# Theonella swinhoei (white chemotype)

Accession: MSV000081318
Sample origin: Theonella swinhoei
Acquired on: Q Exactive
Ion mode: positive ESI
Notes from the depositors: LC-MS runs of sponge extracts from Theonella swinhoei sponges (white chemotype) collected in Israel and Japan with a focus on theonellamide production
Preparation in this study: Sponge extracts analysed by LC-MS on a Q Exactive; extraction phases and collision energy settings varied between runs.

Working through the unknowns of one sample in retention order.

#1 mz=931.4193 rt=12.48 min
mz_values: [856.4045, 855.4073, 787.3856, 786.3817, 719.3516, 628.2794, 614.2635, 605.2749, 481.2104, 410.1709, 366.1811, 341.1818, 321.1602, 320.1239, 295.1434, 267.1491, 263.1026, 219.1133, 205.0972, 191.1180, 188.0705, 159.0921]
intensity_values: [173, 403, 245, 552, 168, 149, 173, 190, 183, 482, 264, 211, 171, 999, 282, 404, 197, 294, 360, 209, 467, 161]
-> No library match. No confident formula. By mass alone: 159.0921 C10H11N2+. Possible markers: 159.0921 (tryptophan immonium).

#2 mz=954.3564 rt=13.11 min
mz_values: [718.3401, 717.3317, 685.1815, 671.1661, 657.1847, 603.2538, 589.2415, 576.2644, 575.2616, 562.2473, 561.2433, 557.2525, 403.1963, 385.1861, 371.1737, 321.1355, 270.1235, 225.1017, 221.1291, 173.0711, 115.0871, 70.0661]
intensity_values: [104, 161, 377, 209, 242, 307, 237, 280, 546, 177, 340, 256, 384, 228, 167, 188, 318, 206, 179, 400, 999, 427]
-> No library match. No confident formula. By mass alone: 115.0871 C5H11N2O+, 70.0661 C4H8N+. Possible markers: 70.0661 (proline immonium).

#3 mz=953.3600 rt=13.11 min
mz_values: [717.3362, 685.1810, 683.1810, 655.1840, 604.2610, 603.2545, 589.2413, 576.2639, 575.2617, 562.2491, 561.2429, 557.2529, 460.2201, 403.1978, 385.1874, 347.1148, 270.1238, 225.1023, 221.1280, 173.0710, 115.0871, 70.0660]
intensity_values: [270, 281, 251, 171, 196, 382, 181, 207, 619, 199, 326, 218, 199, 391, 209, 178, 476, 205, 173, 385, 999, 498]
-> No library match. No confident formula. By mass alone: 115.0871 C5H11N2O+, 70.0660 C4H8N+. Possible markers: 70.0660 (proline immonium).

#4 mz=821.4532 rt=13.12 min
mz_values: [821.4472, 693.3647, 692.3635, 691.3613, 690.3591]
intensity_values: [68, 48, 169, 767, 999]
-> Ion formula probably C40H62N8NaO9+. Another ion of the same compound would help confirm this.
Annotated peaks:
821.4472 precursor
690.3591 C34H49N7NaO7+

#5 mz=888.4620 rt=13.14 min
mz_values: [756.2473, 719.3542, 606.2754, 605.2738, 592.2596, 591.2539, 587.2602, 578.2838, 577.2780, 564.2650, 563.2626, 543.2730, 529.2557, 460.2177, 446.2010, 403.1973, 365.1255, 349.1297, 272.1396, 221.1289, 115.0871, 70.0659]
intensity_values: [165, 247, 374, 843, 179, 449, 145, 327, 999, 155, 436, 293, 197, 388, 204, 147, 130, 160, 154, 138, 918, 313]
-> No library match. No confident formula. By mass alone: 115.0871 C5H11N2O+, 70.0659 C4H8N+. Possible markers: 70.0659 (proline immonium).

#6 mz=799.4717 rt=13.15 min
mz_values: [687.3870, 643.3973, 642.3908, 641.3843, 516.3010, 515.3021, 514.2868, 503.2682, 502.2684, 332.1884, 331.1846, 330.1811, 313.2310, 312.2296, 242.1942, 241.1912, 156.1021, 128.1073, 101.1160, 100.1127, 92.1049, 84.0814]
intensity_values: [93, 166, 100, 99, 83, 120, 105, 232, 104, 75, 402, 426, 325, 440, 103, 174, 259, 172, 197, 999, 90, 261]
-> Ion C40H63N8O9+, likely [M+H]+ of C40H62N8O9; structure open.
Annotated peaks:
502.2684 C25H36N5O6+
313.2310 C9H29N8O4+
312.2296 C16H30N3O3+
241.1912 C13H25N2O2+
156.1021 C8H14NO2+
128.1073 C7H14NO+
100.1127 C6H14N+
84.0814 C5H10N+
Ranked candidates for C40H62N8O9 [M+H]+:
CCC(C)C(NC(=O)NC1CCCCNC(=O)C(Cc2c[nH]c3ccc(O)cc23)NC(=O)C(CC(C)C)N(C)C(=O)C(CC(C)C)NC(=O)C(C)NC1=O)C(=O)O (in silico), p=0.13
CC(C)CC(NC(=O)NC1CCCCNC(=O)C(Cc2c[nH]c3ccc(O)cc23)NC(=O)C(CC(C)C)N(C)C(=O)C(CC(C)C)NC(=O)C(C)NC1=O)C(=O)O (in silico), p=0.03
not listed, p=0.84

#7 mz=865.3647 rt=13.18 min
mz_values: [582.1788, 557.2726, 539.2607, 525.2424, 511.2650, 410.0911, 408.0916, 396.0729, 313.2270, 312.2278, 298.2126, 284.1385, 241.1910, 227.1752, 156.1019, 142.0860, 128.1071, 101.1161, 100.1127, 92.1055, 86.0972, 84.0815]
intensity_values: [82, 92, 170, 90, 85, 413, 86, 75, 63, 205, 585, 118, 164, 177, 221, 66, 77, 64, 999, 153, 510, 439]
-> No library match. No confident formula. By mass alone: 100.1127 C6H14N+, 86.0972 C5H12N+, 84.0815 C5H10N+. Possible markers: 86.0972 (leucine or isoleucine immonium), 84.0815 (lysine or pipecolate immonium).

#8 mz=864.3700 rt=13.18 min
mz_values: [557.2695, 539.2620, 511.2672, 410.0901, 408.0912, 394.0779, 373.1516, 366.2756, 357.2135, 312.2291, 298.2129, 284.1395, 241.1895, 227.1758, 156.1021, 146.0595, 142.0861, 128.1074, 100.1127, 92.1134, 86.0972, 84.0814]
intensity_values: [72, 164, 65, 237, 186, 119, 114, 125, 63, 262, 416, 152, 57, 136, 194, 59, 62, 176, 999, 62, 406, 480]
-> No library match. No confident formula. By mass alone: 128.1074 C7H14NO+, 100.1127 C6H14N+, 86.0972 C5H12N+, 84.0814 C5H10N+. Possible markers: 86.0972 (leucine or isoleucine immonium), 84.0814 (lysine or pipecolate immonium).
